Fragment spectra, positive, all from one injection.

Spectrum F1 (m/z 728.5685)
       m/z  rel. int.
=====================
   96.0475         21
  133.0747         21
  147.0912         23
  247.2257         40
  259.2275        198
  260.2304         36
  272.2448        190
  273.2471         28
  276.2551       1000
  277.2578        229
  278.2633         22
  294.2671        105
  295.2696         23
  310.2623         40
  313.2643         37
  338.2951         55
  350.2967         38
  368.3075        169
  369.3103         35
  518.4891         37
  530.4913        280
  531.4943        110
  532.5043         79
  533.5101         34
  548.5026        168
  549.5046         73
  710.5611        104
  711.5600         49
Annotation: Tentative composition C41H78NO9+. A better scan would help confirm this. RT 9.2 min.

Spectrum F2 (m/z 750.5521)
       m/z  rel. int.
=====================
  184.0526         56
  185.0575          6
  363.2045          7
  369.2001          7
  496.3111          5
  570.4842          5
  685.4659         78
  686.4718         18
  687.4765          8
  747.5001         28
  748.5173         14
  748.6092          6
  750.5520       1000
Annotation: Tentative composition C41H77NNaO9+. Another ion of the same compound would help confirm this. RT 9.2 min.

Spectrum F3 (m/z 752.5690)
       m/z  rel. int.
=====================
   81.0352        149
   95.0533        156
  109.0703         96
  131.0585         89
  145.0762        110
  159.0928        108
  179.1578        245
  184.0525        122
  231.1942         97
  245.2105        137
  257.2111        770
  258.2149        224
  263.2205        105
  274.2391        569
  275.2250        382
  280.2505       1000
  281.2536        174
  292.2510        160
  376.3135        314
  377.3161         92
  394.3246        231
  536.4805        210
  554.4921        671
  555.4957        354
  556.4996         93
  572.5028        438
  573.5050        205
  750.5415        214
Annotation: Tentative composition C43H78NO9+. Another ion of the same compound would help confirm this. RT 9.3 min.

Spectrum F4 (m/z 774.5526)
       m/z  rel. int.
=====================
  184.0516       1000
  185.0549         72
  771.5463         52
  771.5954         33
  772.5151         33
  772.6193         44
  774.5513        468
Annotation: Probably HexCer 37:4;O3, C43H77NO9, as [M+Na]+. A better scan would help confirm this. RT 9.4 min.
Peaks:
- m/z 184.0516 C12H8O2+•
- m/z 774.5513 C43H77NNaO9+ (precursor)

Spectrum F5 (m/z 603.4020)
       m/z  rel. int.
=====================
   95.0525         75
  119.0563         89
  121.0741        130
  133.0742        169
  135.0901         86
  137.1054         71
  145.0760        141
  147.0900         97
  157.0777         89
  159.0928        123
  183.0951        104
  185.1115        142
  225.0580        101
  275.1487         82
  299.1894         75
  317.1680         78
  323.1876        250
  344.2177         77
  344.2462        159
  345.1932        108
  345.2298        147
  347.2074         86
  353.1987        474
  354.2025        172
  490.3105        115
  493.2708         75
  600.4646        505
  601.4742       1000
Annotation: Low-mass fragments fit 145.0760 C9H9N2+. RT 9.4 min.

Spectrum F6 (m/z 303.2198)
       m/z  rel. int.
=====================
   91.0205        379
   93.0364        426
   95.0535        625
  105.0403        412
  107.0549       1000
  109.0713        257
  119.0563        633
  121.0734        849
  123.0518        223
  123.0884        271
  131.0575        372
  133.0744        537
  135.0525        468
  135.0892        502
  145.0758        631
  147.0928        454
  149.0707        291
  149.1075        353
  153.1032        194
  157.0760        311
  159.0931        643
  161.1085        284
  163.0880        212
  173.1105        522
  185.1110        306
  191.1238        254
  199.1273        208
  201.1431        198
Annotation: Low-mass fragments fit 157.0760 C10H9N2+, 149.1075 C9H13N2+. RT 9.5 min.

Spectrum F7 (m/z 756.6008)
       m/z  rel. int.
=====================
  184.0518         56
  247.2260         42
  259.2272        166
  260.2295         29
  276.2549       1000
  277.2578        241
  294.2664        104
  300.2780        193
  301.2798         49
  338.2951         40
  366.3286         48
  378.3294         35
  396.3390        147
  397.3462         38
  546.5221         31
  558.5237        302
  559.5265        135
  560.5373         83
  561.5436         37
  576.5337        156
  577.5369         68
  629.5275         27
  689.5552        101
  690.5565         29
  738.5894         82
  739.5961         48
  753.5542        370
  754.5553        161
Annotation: Tentative composition C43H82NO9+. A better scan would help confirm this. RT 9.9 min.

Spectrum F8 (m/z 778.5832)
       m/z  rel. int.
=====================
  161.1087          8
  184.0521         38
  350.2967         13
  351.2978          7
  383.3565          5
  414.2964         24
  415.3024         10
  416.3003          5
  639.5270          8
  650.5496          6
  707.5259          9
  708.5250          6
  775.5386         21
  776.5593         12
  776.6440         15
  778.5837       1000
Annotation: Tentative composition C43H81NNaO9+. Another ion of the same compound would help confirm this. RT 9.9 min.

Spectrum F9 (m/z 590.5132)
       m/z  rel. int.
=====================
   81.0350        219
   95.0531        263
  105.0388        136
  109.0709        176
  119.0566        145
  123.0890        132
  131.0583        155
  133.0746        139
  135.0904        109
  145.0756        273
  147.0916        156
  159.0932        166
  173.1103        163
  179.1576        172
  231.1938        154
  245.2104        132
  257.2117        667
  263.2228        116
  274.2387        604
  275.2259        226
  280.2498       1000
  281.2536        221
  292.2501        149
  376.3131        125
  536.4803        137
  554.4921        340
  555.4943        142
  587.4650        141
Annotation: Neutral losses: 2 H2O to 554.4921, 3 H2O to 536.4803. Low-mass fragments fit 145.0756 C9H9N2+. RT 10.0 min.

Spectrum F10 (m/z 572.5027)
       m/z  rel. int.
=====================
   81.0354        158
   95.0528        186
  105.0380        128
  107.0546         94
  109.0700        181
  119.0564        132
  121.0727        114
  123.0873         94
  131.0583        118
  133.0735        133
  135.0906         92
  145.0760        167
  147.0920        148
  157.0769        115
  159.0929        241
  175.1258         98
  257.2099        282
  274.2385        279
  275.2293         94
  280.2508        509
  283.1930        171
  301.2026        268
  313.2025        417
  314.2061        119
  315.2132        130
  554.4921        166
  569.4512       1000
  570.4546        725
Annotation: Neutral losses: H2O to 554.4921. Low-mass fragments fit 145.0760 C9H9N2+. RT 10.1 min.

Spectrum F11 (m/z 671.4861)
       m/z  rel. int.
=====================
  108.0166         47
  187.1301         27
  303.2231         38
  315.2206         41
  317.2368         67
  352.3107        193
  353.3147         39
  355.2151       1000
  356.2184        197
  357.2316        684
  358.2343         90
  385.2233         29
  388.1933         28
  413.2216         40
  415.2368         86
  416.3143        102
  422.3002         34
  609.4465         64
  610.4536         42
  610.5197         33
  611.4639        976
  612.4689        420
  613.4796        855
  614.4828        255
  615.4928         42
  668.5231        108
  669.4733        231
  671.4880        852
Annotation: Tentative composition C39H68NaO7+. A better scan would help confirm this. RT 10.1 min.

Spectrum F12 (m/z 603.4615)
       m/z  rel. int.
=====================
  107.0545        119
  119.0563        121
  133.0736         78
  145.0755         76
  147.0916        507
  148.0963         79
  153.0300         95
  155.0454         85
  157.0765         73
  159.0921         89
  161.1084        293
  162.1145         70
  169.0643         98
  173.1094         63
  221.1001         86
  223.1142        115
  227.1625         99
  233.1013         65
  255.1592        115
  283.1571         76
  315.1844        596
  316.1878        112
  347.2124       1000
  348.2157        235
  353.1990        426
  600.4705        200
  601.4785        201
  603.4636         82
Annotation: Low-mass fragments fit 157.0765 C10H9N2+, 155.0454 C6H7N2O3+, 153.0300 C6H5N2O3+, 145.0755 C9H9N2+. RT 10.1 min.

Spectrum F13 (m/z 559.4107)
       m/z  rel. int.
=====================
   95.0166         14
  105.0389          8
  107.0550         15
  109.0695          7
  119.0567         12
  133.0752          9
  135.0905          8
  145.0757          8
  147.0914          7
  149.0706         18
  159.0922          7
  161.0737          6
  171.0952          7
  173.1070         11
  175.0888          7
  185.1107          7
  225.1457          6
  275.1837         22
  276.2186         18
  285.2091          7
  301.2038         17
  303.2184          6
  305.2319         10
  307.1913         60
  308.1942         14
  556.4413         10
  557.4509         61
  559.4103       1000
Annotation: Low-mass fragments fit 173.1070 C11H13N2+, 145.0757 C9H9N2+. RT 10.2 min.

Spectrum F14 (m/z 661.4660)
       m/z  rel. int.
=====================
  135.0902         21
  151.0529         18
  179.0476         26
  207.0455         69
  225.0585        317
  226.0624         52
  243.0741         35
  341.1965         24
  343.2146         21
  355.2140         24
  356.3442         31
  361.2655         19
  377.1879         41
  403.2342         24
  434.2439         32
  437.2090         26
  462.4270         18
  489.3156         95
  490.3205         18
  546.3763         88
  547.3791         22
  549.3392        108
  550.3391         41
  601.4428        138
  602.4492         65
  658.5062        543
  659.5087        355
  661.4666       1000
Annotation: Tentative composition C37H66NaO8+. RT 10.2 min.

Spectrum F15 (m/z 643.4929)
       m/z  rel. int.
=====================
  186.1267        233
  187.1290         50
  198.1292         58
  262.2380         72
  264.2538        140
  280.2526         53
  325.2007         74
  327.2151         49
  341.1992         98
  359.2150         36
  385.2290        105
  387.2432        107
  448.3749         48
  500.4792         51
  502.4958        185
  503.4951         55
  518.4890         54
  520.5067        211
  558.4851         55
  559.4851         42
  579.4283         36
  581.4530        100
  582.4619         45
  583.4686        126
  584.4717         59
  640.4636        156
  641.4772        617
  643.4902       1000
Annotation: Tentative composition C38H68NaO6+. A better scan would help confirm this. RT 10.2 min.

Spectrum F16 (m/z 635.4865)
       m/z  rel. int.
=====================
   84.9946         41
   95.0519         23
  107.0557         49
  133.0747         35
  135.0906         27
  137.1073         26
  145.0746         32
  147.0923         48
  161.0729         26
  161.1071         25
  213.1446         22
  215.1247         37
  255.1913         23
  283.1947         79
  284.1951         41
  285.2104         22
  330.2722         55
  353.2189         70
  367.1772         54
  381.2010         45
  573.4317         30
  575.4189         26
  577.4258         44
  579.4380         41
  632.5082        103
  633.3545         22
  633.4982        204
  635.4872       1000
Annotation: Low-mass fragments fit 161.1071 C10H13N2+, 137.1073 C8H13N2+. RT 10.4 min.

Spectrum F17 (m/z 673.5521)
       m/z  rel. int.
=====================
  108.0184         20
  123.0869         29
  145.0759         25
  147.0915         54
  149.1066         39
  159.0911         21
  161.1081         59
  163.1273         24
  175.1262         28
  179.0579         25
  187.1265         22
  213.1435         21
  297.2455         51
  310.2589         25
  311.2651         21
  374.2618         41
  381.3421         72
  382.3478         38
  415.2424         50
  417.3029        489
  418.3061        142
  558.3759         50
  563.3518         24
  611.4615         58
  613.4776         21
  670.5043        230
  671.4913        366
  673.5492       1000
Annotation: Low-mass fragments fit 145.0759 C9H9N2+. RT 10.4 min.

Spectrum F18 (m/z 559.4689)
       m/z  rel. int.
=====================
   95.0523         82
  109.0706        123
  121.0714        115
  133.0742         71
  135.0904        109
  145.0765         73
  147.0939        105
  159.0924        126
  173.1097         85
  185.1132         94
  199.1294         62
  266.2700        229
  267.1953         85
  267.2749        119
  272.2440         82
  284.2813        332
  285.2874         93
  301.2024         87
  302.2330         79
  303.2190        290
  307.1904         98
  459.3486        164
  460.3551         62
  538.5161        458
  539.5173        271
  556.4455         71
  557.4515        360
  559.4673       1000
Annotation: Low-mass fragments fit 145.0765 C9H9N2+. RT 10.4 min.

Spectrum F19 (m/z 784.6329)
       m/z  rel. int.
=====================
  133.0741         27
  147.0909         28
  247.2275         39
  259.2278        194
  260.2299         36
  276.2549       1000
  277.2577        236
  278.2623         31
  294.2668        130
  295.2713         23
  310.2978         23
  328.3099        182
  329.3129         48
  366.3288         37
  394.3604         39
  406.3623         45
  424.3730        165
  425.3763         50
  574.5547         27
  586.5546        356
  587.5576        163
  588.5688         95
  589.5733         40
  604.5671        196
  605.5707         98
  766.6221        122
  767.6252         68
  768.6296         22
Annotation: Neutral losses: H2O to 766.6221, C6H12O6 to 604.5671. RT 10.5 min.

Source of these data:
Organism or sample type: Sarcophyton glaucum
Acquired on: maXis
Extract: dichloromethane-methanol (1:1)
Strain: S. glaucum clade F
Method: C18 reverse phase, ESI positive, maXis
Latitude and longitude as deposited: 7.27 N, 134.53 E
Setting: Short Drop-Off
Material: soft coral crude extract
Project: Sarcophyton coral samples from Palau
